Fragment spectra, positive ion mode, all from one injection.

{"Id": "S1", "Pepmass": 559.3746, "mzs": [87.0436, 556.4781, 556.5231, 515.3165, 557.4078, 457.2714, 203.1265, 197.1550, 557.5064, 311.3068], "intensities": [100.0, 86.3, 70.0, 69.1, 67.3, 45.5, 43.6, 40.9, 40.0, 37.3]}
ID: Low-mass fragments fit 87.0436 C4H7O2+. Observed at 10.0 min.

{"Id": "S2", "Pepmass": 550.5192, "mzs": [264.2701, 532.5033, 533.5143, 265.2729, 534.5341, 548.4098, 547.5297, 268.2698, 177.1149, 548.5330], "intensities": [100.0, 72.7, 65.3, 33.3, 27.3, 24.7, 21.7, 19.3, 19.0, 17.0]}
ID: The ion is C35H68NO3+. Observed at 10.0 min.

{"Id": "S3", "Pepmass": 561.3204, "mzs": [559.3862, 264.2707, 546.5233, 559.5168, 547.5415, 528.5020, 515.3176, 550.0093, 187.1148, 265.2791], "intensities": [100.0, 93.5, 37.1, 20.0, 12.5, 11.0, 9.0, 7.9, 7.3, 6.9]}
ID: Not annotated. Observed at 10.0 min.

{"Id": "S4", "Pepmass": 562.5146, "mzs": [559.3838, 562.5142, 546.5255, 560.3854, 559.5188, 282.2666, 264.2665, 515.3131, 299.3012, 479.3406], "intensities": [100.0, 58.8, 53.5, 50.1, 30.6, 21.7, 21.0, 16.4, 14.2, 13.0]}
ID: Best ion formula, uncertain: C34H69NNaO3+. Another ion of the same compound would help confirm this. Observed at 10.1 min.

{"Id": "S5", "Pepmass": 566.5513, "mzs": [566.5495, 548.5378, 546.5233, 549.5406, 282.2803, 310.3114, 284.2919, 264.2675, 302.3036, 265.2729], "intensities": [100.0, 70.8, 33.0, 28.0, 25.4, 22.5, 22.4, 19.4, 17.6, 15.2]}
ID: Likely the lipid Cer 36:1;O2 (C36H71NO3, [M+H]+). Observed at 10.1 min.

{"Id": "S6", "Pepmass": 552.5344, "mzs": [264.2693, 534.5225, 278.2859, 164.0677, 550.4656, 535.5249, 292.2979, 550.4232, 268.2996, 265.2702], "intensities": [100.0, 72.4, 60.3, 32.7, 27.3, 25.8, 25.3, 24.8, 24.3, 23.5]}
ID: The ion is C35H70NO3+. Observed at 10.1 min.

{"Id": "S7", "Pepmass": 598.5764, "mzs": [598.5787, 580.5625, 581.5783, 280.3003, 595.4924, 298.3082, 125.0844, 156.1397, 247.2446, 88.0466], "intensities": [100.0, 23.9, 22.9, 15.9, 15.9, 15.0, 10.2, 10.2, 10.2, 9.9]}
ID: Best ion formula, uncertain: C37H76NO4+. Observed at 10.2 min.

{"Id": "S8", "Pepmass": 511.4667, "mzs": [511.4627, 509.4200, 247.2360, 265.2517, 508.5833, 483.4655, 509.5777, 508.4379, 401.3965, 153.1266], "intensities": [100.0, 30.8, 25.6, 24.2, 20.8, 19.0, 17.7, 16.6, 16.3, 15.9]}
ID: Unassigned. Observed at 10.2 min.

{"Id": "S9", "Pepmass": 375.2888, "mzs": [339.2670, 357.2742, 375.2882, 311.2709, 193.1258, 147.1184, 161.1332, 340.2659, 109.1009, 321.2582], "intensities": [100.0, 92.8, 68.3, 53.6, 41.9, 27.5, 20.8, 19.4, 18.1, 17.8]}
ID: The ion is C24H39O3+. Observed at 10.2 min.

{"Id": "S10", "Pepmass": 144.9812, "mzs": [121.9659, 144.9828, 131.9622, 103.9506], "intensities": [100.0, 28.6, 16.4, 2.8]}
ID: Likely inorganic or metal-containing ion. Observed at 10.3 min.

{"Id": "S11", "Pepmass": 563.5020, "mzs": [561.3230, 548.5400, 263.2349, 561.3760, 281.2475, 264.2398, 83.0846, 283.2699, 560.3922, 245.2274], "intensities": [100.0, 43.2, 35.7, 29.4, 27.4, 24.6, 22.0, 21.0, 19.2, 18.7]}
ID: The ion is C36H67O4+. A better scan would help confirm this. Much of the strong signal is not assigned to this ion. Observed at 10.3 min.

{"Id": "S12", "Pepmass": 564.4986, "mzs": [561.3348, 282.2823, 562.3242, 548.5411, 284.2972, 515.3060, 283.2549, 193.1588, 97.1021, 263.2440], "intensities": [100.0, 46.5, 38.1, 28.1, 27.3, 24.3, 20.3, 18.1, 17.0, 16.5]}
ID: No confident match or formula. Observed at 10.3 min.

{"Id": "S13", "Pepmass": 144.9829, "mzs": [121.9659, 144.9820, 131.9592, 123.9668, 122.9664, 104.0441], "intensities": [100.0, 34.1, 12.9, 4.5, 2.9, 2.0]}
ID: Likely inorganic or metal-containing ion. Observed at 10.4 min.

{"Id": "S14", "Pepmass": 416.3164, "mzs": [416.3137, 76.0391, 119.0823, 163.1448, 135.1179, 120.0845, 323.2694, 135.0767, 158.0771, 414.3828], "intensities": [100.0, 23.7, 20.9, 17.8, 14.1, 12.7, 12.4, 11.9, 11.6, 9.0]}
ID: Ion C26H42NO3+, likely [M+H]+ of C26H41NO3; structure open. Observed at 10.4 min.

{"Id": "S15", "Pepmass": 580.5654, "mzs": [580.5666, 562.5554, 298.3106, 280.3013, 563.5625, 299.3128, 282.2789, 316.3252, 268.3061, 537.5333], "intensities": [100.0, 76.0, 41.5, 32.9, 23.4, 12.6, 8.1, 7.0, 6.4, 6.3], "ann": ["C37H74NO3+ (precursor)", "C37H72NO2+", "C19H40NO+", "", "", "", "C18H36NO+", "", "", ""]}
ID: Likely the lipid Cer 37:1;O2 (C37H73NO3, [M+H]+). A better scan would help confirm this. Observed at 10.5 min.

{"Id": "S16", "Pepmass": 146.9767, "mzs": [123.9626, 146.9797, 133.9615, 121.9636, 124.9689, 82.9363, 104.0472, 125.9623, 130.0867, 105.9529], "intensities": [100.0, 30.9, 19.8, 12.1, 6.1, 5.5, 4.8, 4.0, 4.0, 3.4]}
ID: Likely inorganic or metal-containing ion. Observed at 10.5 min.

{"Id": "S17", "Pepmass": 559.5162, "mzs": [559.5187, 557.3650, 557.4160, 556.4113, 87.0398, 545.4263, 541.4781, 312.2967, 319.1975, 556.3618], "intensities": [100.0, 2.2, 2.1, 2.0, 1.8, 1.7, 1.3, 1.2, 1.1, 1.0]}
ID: Best ion formula, uncertain: C34H68N2NaO2+. Another ion of the same compound would help confirm this. Observed at 10.5 min.

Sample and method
Source: Homo sapiens
Mass spectrometer: maXis
Study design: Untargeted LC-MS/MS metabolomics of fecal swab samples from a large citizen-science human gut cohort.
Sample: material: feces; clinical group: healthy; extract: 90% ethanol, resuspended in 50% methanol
Title: AmericanGut3K dataset
MassIVE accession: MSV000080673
